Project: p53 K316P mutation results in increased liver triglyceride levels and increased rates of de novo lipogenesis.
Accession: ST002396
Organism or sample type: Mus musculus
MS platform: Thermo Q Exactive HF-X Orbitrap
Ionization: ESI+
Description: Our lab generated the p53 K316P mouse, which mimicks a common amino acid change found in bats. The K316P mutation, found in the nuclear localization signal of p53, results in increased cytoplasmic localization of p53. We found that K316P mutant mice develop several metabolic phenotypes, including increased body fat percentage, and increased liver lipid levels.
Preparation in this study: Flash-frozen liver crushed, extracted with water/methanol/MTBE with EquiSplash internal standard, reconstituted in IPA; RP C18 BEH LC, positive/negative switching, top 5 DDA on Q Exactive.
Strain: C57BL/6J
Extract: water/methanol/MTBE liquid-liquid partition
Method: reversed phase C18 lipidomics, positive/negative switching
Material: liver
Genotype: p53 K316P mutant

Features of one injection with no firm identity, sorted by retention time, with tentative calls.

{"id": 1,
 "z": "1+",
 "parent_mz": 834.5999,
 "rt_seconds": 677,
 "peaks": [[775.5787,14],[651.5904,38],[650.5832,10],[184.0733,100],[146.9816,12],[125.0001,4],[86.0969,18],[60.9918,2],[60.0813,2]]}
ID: Likely the lipid PC 40:6 (C48H84NO8P, [M+H]+). The spectrum may be mixed.
Peaks:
184.0733 C5H15NO4P+
125.0001 C2H6O4P+
86.0969 C5H12N+

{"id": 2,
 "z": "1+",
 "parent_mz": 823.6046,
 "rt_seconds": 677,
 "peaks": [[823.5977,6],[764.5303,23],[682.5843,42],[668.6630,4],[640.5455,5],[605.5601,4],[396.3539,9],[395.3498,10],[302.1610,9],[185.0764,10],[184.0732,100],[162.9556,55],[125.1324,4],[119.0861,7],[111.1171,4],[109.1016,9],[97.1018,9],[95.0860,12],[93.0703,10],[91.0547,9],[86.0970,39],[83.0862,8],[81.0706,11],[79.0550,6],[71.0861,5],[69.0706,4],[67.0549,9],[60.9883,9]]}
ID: Fragments with one fitting formula: 119.0861 C9H11+, 109.1016 C8H13+, 97.1018 C7H13+, 95.0860 C7H11+, 93.0703 C7H9+, 91.0547 C7H7+, 86.0970 C5H12N+, 83.0862 C6H11+, 81.0706 C6H9+, 79.0550 C6H7+, 67.0549 C5H7+.

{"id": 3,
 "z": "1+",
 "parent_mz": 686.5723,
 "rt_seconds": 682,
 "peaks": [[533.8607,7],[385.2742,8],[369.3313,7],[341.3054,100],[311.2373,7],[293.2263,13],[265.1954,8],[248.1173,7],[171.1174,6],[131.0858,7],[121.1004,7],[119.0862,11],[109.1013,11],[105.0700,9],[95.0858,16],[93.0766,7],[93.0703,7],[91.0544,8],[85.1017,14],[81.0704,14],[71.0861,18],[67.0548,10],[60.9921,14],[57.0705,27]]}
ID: Ion formula probably C43H76NO5+.
Peaks:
385.2742 C25H37O3+
341.3054 C21H41O3+
311.2373 C22H31O+
293.2263 C22H29+
265.1954 C20H25+
171.1174 C13H15+
131.0858 C10H11+
119.0862 C9H11+
109.1013 C8H13+
105.0700 C8H9+
95.0858 C7H11+
93.0703 C7H9+
91.0544 C7H7+
85.1017 C6H13+
81.0704 C6H9+
71.0861 C5H11+
67.0548 C5H7+
60.9921 CHO3+
57.0705 C4H9+

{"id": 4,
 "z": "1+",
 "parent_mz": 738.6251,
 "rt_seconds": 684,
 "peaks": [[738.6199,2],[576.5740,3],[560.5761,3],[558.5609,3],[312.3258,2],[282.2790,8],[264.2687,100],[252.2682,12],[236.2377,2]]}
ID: Likely the lipid HexCer 38:1;O2 (C44H85NO8, [M+H-H2O]+).
Peaks:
738.6199 C44H84NO7+ (precursor)
282.2790 C18H36NO+
264.2687 C18H34N+

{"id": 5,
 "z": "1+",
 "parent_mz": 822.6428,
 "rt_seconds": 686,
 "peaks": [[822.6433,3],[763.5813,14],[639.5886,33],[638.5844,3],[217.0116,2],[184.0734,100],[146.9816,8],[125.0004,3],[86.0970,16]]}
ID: A weak lead: PC O-40:5, C48H88NO7P, [M+H]+.
Peaks:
822.6433 C48H89NO7P+ (precursor)
184.0734 C5H15NO4P+
86.0970 C5H12N+

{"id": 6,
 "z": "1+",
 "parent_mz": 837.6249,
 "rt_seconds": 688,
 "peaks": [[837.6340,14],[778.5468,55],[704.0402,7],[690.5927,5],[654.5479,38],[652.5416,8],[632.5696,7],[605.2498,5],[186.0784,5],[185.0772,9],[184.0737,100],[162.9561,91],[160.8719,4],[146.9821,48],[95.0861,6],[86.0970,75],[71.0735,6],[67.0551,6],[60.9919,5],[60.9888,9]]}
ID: Likely the lipid SM 41:2;O2 (C46H91N2O6P, [M+K]+). This ion alone may not settle the call.
Peaks:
837.6340 C46H91KN2O6P+ (precursor)
162.9561 C2H5KO4P+
95.0861 C7H11+
86.0970 C5H12N+
67.0551 C5H7+
60.9919 CHO3+

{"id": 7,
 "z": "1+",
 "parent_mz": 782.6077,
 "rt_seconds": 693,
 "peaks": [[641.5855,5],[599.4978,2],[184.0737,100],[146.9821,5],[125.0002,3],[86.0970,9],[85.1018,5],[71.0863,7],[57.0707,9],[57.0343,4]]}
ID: Fragments with one fitting formula: 86.0970 C5H12N+, 85.1018 C6H13+, 71.0863 C5H11+, 57.0707 C4H9+. The spectrum may be mixed.

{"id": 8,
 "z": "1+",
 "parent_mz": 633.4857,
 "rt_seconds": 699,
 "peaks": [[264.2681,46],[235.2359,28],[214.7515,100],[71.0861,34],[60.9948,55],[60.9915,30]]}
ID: Composition C37H70KO5+; not identified further. This ion alone may not settle the call. Some main peaks are unassigned, so the spectrum may be mixed.

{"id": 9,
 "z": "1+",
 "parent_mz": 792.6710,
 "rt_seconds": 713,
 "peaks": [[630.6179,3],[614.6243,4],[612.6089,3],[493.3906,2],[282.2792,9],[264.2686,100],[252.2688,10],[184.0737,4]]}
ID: Likely the lipid HexCer 42:2;O2 (C48H91NO8, [M+H-H2O]+).
Peaks:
282.2792 C18H36NO+
264.2686 C18H34N+
252.2688 C17H34N+

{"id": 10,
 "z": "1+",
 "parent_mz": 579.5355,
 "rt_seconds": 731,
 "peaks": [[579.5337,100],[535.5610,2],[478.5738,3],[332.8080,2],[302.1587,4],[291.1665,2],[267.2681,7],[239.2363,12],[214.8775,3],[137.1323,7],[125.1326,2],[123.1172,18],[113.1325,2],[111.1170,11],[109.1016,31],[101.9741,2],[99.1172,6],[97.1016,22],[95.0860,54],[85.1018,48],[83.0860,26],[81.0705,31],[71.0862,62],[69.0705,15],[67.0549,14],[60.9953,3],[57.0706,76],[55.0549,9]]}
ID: Likely formula C37H72O5 ([M+H-H2O]+, ion C37H71O4+). Class: Glycerolipids.
Peaks:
579.5337 C37H71O4+ (precursor)
267.2681 C18H35O+
137.1323 C10H17+
123.1172 C9H15+
111.1170 C8H15+
109.1016 C8H13+
99.1172 C7H15+
97.1016 C7H13+
95.0860 C7H11+
85.1018 C6H13+
83.0860 C6H11+
81.0705 C6H9+
71.0862 C5H11+
69.0705 C5H9+
67.0549 C5H7+
57.0706 C4H9+
55.0549 C4H7+

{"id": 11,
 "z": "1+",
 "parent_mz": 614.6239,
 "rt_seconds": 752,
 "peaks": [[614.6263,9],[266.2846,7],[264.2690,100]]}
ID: Likely the lipid Cer 42:1;O2 (C42H83NO3, [M+H-2H2O]+).
Peaks:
614.6263 C42H80NO+ (precursor)
266.2846 C18H36N+
264.2690 C18H34N+

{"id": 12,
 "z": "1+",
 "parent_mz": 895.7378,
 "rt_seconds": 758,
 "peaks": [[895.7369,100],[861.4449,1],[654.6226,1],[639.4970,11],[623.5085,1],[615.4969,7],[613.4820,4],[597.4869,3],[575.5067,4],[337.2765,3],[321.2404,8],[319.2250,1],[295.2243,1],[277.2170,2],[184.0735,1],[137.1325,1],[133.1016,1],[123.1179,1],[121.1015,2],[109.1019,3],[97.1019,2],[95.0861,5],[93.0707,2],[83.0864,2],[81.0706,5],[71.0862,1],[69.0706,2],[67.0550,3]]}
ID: Ion formula probably C55H100NaO7+.
Peaks:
895.7369 C55H100NaO7+ (precursor)
639.4970 C39H68NaO5+
615.4969 C37H68NaO5+
613.4820 C37H66NaO5+
597.4869 C37H66NaO4+
575.5067 C37H67O4+
321.2404 C18H34NaO3+
319.2250 C18H32NaO3+
295.2243 C16H32NaO3+
277.2170 C18H29O2+
184.0735 C9H12O4+•
137.1325 C10H17+
133.1016 C10H13+
123.1179 C9H15+
121.1015 C9H13+
109.1019 C8H13+
97.1019 C7H13+
95.0861 C7H11+
93.0707 C7H9+
83.0864 C6H11+
81.0706 C6H9+
71.0862 C5H11+
69.0706 C5H9+
67.0550 C5H7+

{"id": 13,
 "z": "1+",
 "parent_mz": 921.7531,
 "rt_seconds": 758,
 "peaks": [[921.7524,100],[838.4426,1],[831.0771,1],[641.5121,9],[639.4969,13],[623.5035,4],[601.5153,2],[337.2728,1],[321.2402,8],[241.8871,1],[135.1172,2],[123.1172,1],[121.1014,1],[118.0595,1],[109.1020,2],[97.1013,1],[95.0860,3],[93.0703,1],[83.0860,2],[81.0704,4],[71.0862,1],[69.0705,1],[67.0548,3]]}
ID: Ion formula probably C57H102NaO7+.
Peaks:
921.7524 C57H102NaO7+ (precursor)
641.5121 C39H70NaO5+
639.4969 C39H68NaO5+
337.2728 C19H38NaO3+
321.2402 C18H34NaO3+
135.1172 C10H15+
123.1172 C9H15+
121.1014 C9H13+
109.1020 C8H13+
97.1013 C7H13+
95.0860 C7H11+
93.0703 C7H9+
83.0860 C6H11+
81.0704 C6H9+
71.0862 C5H11+
69.0705 C5H9+
67.0548 C5H7+

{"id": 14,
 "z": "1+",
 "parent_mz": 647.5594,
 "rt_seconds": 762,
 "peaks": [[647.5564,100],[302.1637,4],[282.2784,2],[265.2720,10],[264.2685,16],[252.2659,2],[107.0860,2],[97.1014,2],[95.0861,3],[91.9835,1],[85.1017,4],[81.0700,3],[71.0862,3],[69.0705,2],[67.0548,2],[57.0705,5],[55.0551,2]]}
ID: Fragments with one fitting formula: 107.0860 C8H11+, 97.1014 C7H13+, 95.0861 C7H11+, 85.1017 C6H13+, 81.0700 C6H9+, 71.0862 C5H11+, 69.0705 C5H9+, 67.0548 C5H7+, 57.0705 C4H9+, 55.0551 C4H7+.

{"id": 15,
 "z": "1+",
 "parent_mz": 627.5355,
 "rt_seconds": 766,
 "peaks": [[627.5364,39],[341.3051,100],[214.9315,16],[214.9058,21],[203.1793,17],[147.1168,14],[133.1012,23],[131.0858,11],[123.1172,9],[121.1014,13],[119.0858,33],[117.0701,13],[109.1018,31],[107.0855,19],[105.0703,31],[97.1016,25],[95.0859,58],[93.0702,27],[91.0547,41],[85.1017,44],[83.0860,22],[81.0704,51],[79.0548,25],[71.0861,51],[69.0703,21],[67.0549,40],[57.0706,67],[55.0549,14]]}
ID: Ion formula probably C41H71O4+.
Peaks:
627.5364 C41H71O4+ (precursor)
341.3051 C21H41O3+
203.1793 C15H23+
147.1168 C11H15+
133.1012 C10H13+
131.0858 C10H11+
123.1172 C9H15+
121.1014 C9H13+
119.0858 C9H11+
117.0701 C9H9+
109.1018 C8H13+
107.0855 C8H11+
105.0703 C8H9+
97.1016 C7H13+
95.0859 C7H11+
93.0702 C7H9+
91.0547 C7H7+
85.1017 C6H13+
83.0860 C6H11+
81.0704 C6H9+
79.0548 C6H7+
71.0861 C5H11+
69.0703 C5H9+
67.0549 C5H7+
57.0706 C4H9+
55.0549 C4H7+

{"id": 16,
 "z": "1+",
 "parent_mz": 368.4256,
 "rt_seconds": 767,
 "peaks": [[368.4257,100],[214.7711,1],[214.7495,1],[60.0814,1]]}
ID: Ion formula probably C25H54N+. A better scan would help confirm this.

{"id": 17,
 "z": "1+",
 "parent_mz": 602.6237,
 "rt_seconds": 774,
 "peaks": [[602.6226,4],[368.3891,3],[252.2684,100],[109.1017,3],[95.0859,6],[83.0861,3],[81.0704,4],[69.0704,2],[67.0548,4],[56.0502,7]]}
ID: Tentative formulas, best first: C41H80NO+ (92% of fragment height). Assuming C41H80NO+: fragment formulas: 252.2684 C17H34N+, 95.0859 C7H11+, 81.0704 C6H9+, 56.0502 C3H6N+.

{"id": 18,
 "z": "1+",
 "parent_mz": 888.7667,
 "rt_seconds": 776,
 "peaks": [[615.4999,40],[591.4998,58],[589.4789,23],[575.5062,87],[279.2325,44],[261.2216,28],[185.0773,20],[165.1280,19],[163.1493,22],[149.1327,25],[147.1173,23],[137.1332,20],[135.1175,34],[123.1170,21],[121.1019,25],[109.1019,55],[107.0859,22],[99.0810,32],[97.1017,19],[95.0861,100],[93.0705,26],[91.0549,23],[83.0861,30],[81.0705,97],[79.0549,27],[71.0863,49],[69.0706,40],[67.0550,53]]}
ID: Ion formula probably C55H102NO7+.
Peaks:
615.4999 C39H67O5+
591.4998 C37H67O5+
575.5062 C37H67O4+
279.2325 C18H31O2+
261.2216 C18H29O+
165.1280 C11H17O+
163.1493 C12H19+
149.1327 C11H17+
147.1173 C11H15+
137.1332 C10H17+
135.1175 C10H15+
123.1170 C9H15+
121.1019 C9H13+
109.1019 C8H13+
107.0859 C8H11+
99.0810 C6H11O+
97.1017 C7H13+
95.0861 C7H11+
93.0705 C7H9+
91.0549 C7H7+
83.0861 C6H11+
81.0705 C6H9+
79.0549 C6H7+
71.0863 C5H11+
69.0706 C5H9+
67.0550 C5H7+

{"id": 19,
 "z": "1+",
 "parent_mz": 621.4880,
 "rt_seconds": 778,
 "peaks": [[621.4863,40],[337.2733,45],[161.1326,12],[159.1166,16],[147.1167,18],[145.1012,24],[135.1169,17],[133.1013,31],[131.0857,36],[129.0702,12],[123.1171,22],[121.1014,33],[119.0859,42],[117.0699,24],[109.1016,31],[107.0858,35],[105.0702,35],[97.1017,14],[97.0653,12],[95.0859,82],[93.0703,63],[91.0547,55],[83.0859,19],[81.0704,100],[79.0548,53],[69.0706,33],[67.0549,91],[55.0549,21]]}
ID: Ion formula probably C41H65O4+.
Peaks:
621.4863 C41H65O4+ (precursor)
161.1326 C12H17+
159.1166 C12H15+
147.1167 C11H15+
145.1012 C11H13+
135.1169 C10H15+
133.1013 C10H13+
131.0857 C10H11+
129.0702 C10H9+
123.1171 C9H15+
121.1014 C9H13+
119.0859 C9H11+
117.0699 C9H9+
109.1016 C8H13+
107.0858 C8H11+
105.0702 C8H9+
97.1017 C7H13+
97.0653 C6H9O+
95.0859 C7H11+
93.0703 C7H9+
91.0547 C7H7+
83.0859 C6H11+
81.0704 C6H9+
79.0548 C6H7+
69.0706 C5H9+
67.0549 C5H7+
55.0549 C4H7+
